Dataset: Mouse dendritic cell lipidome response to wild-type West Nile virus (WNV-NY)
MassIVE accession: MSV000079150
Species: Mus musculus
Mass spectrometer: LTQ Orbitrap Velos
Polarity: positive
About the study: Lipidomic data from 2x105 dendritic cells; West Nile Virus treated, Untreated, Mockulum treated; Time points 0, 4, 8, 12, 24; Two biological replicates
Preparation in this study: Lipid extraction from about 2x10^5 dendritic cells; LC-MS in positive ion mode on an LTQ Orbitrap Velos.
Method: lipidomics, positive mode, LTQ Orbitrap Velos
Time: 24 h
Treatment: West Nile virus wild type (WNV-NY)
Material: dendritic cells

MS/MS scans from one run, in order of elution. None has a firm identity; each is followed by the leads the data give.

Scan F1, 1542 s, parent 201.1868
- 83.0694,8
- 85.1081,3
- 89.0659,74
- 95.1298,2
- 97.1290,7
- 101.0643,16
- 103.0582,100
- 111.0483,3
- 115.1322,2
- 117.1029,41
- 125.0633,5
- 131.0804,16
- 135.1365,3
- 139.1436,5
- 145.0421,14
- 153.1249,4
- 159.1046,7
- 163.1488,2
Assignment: Composition C12H25O2+; not identified further. A better scan would help confirm this. Some main peaks are unassigned, so the spectrum may be mixed.

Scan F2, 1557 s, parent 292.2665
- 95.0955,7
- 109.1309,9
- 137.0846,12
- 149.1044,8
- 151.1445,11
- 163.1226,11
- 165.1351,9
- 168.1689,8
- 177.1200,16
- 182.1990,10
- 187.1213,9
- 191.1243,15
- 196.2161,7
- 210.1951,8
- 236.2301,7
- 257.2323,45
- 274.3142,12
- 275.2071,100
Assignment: Tentative composition C19H34NO+. A better scan would help confirm this. Some main peaks are unassigned, so the spectrum may be mixed.

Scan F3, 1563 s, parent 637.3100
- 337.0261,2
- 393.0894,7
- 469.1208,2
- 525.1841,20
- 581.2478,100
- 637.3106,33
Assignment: Candidate ion formulas, none certain: C33H49O10S+, score 0.56. Top candidate: [M+H]+ of C33H48O10S. Assuming C33H49O10S+: fragments: 581.2478 C29H41O10S+, 525.1841 C25H33O10S+, 393.0894 C15H21O10S+. Neutral losses: C4H8 to 581.2478.
